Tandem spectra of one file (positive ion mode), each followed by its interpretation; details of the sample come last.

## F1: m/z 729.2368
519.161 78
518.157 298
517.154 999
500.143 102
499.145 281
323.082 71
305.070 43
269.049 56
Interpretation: Ranked ion formulas (unconfirmed): C36H41O16+, score 0.26. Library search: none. Retention time: 3.7 min.

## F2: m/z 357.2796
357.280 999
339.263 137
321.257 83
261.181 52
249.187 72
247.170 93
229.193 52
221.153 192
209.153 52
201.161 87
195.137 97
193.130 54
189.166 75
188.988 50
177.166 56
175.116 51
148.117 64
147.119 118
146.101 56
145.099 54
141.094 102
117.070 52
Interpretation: Tentative composition C24H37O2+. Retention time: 4.2 min.

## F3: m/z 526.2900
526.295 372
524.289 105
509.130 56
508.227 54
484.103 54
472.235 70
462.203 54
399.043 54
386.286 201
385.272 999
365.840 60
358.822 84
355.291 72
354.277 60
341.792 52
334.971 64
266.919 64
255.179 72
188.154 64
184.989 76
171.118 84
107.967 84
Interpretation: Tentative composition C27H45NO7P+. Retention time: 4.2 min.

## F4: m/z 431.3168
431.316 999 precursor
414.317 123
413.302 332 C27H41O3+
412.298 134
396.291 155
395.298 222 C27H39O2+
387.223 68
377.297 100
368.308 109
367.297 91 C26H39O+
305.152 66
297.221 80 C21H29O+
291.229 71 C19H31O2+
286.785 66
239.143 66
213.129 70 C15H17O+
177.127 141 C12H17O+
161.132 68 C12H17+
159.115 147
157.112 82
121.064 139 C8H9O+
97.066 166 C6H9O+
Interpretation: Tentative composition C27H43O4+. Confidence 0.84. Retention time: 4.4 min.

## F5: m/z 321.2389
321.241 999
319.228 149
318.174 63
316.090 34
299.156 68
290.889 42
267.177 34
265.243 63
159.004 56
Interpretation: Tentative composition C20H33O3+. A better scan would help confirm this. Retention time: 4.8 min.

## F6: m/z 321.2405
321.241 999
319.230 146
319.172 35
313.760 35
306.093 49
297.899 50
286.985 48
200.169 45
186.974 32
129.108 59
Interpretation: Composition C20H33O3+; not identified further. A better scan would help confirm this. Retention time: 4.8 min.

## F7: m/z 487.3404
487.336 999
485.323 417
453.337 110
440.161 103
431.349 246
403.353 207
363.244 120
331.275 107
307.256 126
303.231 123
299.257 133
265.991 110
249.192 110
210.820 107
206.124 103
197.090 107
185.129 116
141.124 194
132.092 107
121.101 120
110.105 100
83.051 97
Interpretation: Tentative composition C28H48NaO5+. Another ion of the same compound would help confirm this. Retention time: 5.0 min.

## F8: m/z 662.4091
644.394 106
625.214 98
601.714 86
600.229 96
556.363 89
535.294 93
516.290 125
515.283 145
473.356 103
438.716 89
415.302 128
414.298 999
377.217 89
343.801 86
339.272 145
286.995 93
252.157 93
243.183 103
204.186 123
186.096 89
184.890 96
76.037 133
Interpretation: Mass differences fit H2O to 644.394. Small ions: 76.037 C2H6NO2+. No formula scored well. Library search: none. Retention time: 5.0 min.

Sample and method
Source: Homo sapiens
Acquired on: maXis
Preparation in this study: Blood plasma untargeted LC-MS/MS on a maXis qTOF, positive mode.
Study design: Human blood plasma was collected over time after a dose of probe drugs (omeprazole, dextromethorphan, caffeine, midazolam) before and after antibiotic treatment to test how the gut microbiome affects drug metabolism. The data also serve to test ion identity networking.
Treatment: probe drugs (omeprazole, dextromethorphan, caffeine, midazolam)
Material: blood plasma
Clinical group: after antibiotics
Method: LC-MS/MS positive mode maXis
Time: 240 min after dosing
Study: INN - Drug Metabolism Blood
Keywords: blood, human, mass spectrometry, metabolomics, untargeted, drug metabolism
